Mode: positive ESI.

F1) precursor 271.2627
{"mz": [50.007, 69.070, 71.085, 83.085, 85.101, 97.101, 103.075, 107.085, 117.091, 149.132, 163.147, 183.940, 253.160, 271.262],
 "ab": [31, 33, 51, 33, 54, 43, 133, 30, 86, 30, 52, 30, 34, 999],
 "assignment": ["", "C5H9+", "C5H11+", "C6H11+", "C6H13+", "C7H13+", "C5H11O2+", "C8H11+", "C6H13O2+", "C11H17+", "", "", "", "C17H35O2+ precursor"]}
Assignment: Likely formula C17H34O2 ([M+H]+, ion C17H35O2+). Retention time: 21 s.
Ranked candidates for C17H34O2 [M+H]+: Methyl hexadecanoate, CCCCCCCCCCCCCCCC(=O)OC 19%; something else 81%

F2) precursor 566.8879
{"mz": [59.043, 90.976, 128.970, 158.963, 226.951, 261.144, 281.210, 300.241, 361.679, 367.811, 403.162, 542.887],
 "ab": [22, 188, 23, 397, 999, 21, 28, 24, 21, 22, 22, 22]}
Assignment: Reads as inorganic or metal-containing ion. Retention time: 35 s.

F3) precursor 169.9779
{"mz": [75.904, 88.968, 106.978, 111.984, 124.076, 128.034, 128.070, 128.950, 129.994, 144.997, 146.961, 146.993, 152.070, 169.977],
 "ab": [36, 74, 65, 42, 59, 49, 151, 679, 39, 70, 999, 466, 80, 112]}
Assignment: Reads as inorganic or metal-containing ion. Retention time: 41 s.

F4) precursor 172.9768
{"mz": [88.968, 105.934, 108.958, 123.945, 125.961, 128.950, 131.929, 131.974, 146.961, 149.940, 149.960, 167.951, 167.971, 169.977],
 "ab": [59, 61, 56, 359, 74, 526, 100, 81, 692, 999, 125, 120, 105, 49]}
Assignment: Reads as inorganic or metal-containing ion. Retention time: 42 s.

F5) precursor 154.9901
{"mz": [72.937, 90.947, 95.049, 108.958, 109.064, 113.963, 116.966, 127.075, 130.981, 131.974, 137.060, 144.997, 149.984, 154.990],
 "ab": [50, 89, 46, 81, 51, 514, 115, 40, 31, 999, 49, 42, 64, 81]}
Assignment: Reads as inorganic or metal-containing ion. Retention time: 42 s.

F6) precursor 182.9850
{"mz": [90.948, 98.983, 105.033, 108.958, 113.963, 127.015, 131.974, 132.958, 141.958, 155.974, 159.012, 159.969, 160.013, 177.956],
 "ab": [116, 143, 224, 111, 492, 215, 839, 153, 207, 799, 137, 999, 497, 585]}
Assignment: Reads as inorganic or metal-containing ion. Retention time: 45 s.

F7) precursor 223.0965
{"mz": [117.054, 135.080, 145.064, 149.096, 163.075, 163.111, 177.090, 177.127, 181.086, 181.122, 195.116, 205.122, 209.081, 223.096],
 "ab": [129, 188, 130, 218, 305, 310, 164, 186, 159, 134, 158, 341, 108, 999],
 "assignment": ["C5H9O3+", "C9H11O+ (C3H4O3 lost)", "C10H9O+ (C2H6O3 lost)", "C10H13O+ (C2H2O3 lost)", "C10H11O2+ (C2H4O2 lost)", "", "C11H13O2+ (CH2O2 lost)", "", "C10H13O3+ (C2H2O lost)", "", "", "", "C11H13O4+ (CH2 lost)", "C12H15O4+ precursor"]}
Assignment: Ion formula probably C12H15O4+. Retention time: 51 s.

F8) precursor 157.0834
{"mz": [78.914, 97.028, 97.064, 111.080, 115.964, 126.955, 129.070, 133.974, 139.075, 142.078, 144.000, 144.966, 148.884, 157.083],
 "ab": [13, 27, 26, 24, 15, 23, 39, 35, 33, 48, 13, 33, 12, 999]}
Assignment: Small ions: 97.028 C5H5O2+. No confident formula. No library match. Retention time: 51 s.

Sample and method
Acquired on: Q Exactive
Study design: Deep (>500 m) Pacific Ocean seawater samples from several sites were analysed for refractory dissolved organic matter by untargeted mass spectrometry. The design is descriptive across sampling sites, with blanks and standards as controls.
Sample metadata: run type: blank
Title: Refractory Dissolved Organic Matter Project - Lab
Keywords: dissolved organic matter
